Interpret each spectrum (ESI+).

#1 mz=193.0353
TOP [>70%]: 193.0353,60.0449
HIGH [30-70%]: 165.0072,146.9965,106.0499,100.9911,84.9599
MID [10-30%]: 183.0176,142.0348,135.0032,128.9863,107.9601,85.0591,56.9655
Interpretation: No formula scored well. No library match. Retention time: 15 s.

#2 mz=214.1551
TOP [>70%]: 115.0867 [C5H11N2O+ (C5H9NO lost)]
HIGH [30-70%]: 72.0811 [C4H10N+]
MID [10-30%]: 169.1333 [C9H17N2O+ (CH3NO lost)],70.0655 [C4H8N+]
LOW [<10%]: 214.1550 [C10H20N3O2+ (precursor)],196.1073,196.0800,156.0656,154.0695,150.0666
Interpretation: Tentatively 1-[(2S)-2-amino-3-methylbutanoyl]pyrrolidine-2-carboxamide, CC(C)C(N)C(=O)N1CCCC1C(N)=O or a related isomer (C10H19N3O2, [M+H]+). Likely class: Carboxylic acids and derivatives. Retention time: 25 s.
Structure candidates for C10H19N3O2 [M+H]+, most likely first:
- 1-[(2S)-2-amino-3-methylbutanoyl]pyrrolidine-2-carboxamide, CC(C)C(N)C(=O)N1CCCC1C(N)=O, p=0.56
- 1-[(2S)-2-aminopentanoyl]pyrrolidine-2-carboxamide, CCCC(N)C(=O)N1CCCC1C(N)=O, p=0.04
- other, p=0.40

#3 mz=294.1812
TOP [>70%]: 84.0810 [C5H10N+]
MID [10-30%]: 294.1807 [C15H24N3O3+ (precursor)],147.1130 [C6H15N2O2+],147.0768 [C5H11N2O3+],129.1025 [C6H13N2O+],120.0807 [C8H10N+]
LOW [<10%]: 277.1552 [C15H21N2O3+ (NH3 lost)],276.1437,222.0439,130.0862 [C6H12NO2+],130.0500 [C5H8NO3+],101.1075 [C5H13N2+],91.8908,86.0968 [C5H12N+]
Interpretation: Tentatively Lysylphenylalanine, NCCCCC(N)C(=O)NC(Cc1ccccc1)C(=O)O or a related isomer (C15H23N3O3, [M+H]+). Likely class: Carboxylic acids and derivatives. Retention time: 27 s.
Structure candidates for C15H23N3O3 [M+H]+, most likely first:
- Lysylphenylalanine, NCCCCC(N)C(=O)NC(Cc1ccccc1)C(=O)O, p=0.57
- phenylalanyllysine, NCCCCC(NC(=O)C(N)Cc1ccccc1)C(=O)O, p=0.06
- other, p=0.37

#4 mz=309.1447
TOP [>70%]: 291.1343 [C15H19N2O4+ (H2O lost)]
MID [10-30%]: 309.1443 [C15H21N2O5+ (precursor)],121.0415
LOW [<10%]: 273.1237 [C15H17N2O3+ (2 H2O lost)],99.0822,99.0458,71.0874,71.0829
Interpretation: Likely formula C15H20N2O5 ([M+H]+, ion C15H21N2O5+). This scan alone may not settle the call. Retention time: 184 s.

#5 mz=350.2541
TOP [>70%]: 350.2538 [C17H36NO6+ (precursor)],332.2433 [C17H34NO5+ (H2O lost)],178.1075 [C7H16NO4+]
HIGH [30-70%]: 196.1181 [C7H18NO5+]
MID [10-30%]: 160.0971 [C7H14NO3+]
LOW [<10%]: 142.0864 [C7H12NO2+],129.0546 [C6H9O3+],124.0754 [C7H10NO+],95.0855 [C7H11+],74.0603 [C3H8NO+],71.0858 [C5H11+],69.0339 [C4H5O+],58.0656 [C3H8N+],57.0703 [C4H9+]
Interpretation: Tentatively CCCCCCCCCC(=O)N(C)CC(O)C(O)C(O)C(O)CO or a related isomer (C17H35NO6, [M+H]+). Retention time: 227 s.
Structure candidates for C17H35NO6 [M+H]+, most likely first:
- CCCCCCCCCC(=O)N(C)CC(O)C(O)C(O)C(O)CO, p=0.41
- other, p=0.59

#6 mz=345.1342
TOP [>70%]: 155.0704 [C8H11O3+]
HIGH [30-70%]: 217.1073,173.0811 [C8H13O4+]
MID [10-30%]: 313.1075 [C18H17O5+ (CH4O lost)],191.0707 [C11H11O3+],111.0442 [C6H7O2+],83.0493 [C5H7O+]
LOW [<10%]: 291.1962,137.0597 [C8H9O2+],131.0495 [C9H7O+],127.0755 [C7H11O2+],125.0966 [C8H13O+],101.0599 [C5H9O2+],55.0548 [C4H7+]
Interpretation: Tentative composition C19H21O6+. This scan alone may not settle the call. Retention time: 229 s.

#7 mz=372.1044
TOP [>70%]: 155.0163 [C7H7O2S+]
HIGH [30-70%]: 184.0429 [C8H10NO2S+]
MID [10-30%]: 109.0650 [C7H9O+]
LOW [<10%]: 119.0608 [C7H7N2+],109.1016,95.0859,91.0543 [C7H7+],67.0549
Interpretation: Tentative composition C15H22N3O4S2+. Likely class: Benzene and substituted derivatives. Retention time: 253 s.

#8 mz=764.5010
TOP [>70%]: 171.1382 [C10H19O2+]
HIGH [30-70%]: 133.0861 [C6H13O3+],89.0599 [C4H9O2+]
LOW [<10%]: 457.7785,441.2567,340.2304,177.1122 [C8H17O4+],161.9545,145.0860 [C7H13O3+],91.8905,87.0441 [C4H7O2+],60.0290
Interpretation: Likely formula C35H70O16 ([M+NH4]+, ion C35H74NO16+). Retention time: 258 s.

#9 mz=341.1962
TOP [>70%]: 153.0912 [C9H13O2+],125.0965 [C8H13O+]
HIGH [30-70%]: 189.1124 [C9H17O4+],107.0857 [C8H11+]
MID [10-30%]: 171.1020 [C9H15O3+],135.0806 [C9H11O+],111.0441 [C6H7O2+],109.0650 [C7H9O+],99.0443 [C5H7O2+],97.1013 [C7H13+],97.0286 [C5H5O2+],95.0857 [C7H11+],93.0701 [C7H9+],67.0546 [C5H7+]
Interpretation: Composition C18H29O6+; not identified further. This scan alone may not settle the call. Retention time: 266 s.

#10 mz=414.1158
TOP [>70%]: 184.0431 [C8H10NO2S+],155.0163 [C7H7O2S+]
MID [10-30%]: 125.0960 [C8H13O+],91.0546 [C7H7+]
LOW [<10%]: 151.1116 [C10H15O+],119.0859 [C9H11+],109.1011 [C8H13+],109.0649 [C7H9O+],91.8901,83.0494 [C5H7O+],80.1156,75.9087,52.0576
Interpretation: Likely formula C17H23N3O5S2 ([M+H]+, ion C17H24N3O5S2+). Likely class: Benzene and substituted derivatives. Retention time: 292 s.

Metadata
Sample origin: Homo sapiens
Mass spectrometer: Q Exactive
This injection: material: skin swab
Dataset: Pharm vs Control Skin study
